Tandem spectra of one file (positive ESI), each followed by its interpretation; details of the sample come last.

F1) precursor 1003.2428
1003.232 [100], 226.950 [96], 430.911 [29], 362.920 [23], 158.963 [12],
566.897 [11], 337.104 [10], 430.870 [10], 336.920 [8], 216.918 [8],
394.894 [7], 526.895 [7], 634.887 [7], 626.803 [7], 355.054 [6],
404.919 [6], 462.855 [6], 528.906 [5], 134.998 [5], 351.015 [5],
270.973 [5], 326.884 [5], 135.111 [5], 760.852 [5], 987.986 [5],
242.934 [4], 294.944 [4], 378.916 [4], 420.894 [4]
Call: Reads as siloxane background ion. This scan alone may not settle the call. Confidence 0.93. RT 10.2 min.

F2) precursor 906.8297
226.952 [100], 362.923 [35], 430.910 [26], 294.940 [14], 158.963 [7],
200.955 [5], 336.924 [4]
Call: Reads as salt cluster ion (C13H13O26Na14+). This scan alone may not settle the call. Confidence 0.88. RT 10.0 min.

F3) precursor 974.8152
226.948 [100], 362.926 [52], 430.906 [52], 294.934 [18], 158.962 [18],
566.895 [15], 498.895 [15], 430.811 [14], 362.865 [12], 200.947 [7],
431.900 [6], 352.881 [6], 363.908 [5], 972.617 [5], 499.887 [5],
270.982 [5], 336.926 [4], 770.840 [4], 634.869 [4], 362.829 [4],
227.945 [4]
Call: Reads as salt cluster ion (C14H14O28Na15+). Confidence 0.65. RT 9.9 min.

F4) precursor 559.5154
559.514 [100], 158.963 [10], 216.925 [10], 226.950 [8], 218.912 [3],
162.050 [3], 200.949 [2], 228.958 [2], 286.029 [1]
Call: Reads as inorganic or metal-containing ion. Confidence 0.80. RT 9.8 min.

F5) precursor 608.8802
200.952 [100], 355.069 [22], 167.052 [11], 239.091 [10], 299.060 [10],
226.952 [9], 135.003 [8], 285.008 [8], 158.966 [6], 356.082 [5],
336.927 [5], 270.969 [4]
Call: Reads as inorganic or metal-containing ion. This scan alone may not settle the call. Confidence 0.78. RT 9.8 min.

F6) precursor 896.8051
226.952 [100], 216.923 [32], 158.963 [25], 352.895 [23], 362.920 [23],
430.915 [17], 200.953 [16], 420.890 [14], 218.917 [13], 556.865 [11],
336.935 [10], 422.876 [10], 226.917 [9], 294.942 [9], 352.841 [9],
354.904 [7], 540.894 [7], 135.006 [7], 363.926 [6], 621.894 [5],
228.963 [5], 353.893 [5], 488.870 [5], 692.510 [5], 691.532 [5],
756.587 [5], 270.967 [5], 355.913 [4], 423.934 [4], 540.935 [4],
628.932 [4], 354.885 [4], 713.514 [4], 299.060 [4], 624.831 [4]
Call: Reads as salt cluster ion (C11H13N2O26Na10K2+). Confidence 0.59. RT 10.2 min.

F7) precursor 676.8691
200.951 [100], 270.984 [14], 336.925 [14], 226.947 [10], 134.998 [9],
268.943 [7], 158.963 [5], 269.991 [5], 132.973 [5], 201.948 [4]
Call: Reads as inorganic or metal-containing ion. Confidence 0.80. RT 10.1 min.

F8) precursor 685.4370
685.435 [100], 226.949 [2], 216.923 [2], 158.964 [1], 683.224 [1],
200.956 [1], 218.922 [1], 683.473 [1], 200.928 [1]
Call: Ion formula C42H63NaO4P+; adduct and structure open. This ion alone may not settle the call. RT 9.8 min.

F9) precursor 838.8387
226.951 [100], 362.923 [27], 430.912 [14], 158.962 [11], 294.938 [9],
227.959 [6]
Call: Reads as salt cluster ion (C12H8O20F6Na11+). Confidence 0.89. RT 10.3 min.

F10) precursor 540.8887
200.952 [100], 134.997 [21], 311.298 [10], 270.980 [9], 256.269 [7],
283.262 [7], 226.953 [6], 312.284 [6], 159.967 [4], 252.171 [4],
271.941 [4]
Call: Reads as inorganic or metal-containing ion. Confidence 0.80. RT 10.4 min.

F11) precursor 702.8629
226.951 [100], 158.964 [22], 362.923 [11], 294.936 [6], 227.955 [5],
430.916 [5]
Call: Reads as salt cluster ion (C7H14O21P2Na9+). This scan alone may not settle the call. Confidence 0.79. RT 10.3 min.

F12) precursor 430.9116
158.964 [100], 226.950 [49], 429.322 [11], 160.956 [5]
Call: Reads as inorganic or metal-containing ion. Confidence 0.80. RT 10.0 min.

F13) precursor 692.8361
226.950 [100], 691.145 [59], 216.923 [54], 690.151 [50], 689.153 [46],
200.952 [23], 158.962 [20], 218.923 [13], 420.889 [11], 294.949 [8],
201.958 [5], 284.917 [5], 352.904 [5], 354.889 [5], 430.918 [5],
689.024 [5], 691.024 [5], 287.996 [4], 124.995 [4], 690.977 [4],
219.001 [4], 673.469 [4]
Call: Reads as inorganic or metal-containing ion. Confidence 0.80. RT 10.3 min.

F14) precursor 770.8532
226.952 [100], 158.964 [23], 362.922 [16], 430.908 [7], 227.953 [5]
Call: Reads as salt cluster ion (C11H7O18F6Na10+). Confidence 0.90. RT 10.1 min.

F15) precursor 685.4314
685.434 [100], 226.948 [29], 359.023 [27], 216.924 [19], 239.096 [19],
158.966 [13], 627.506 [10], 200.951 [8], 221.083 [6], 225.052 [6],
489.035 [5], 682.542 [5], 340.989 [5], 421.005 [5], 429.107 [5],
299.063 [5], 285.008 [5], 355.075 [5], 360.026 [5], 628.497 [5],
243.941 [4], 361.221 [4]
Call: Reads as siloxane background ion. This scan alone may not settle the call. Confidence 0.93. RT 10.3 min.

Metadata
Source given for the study: animalia
Mass spectrometer: maXis
Preparation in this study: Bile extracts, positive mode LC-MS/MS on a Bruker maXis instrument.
Material: bile
Method: positive mode LC-MS/MS, maXis
Title: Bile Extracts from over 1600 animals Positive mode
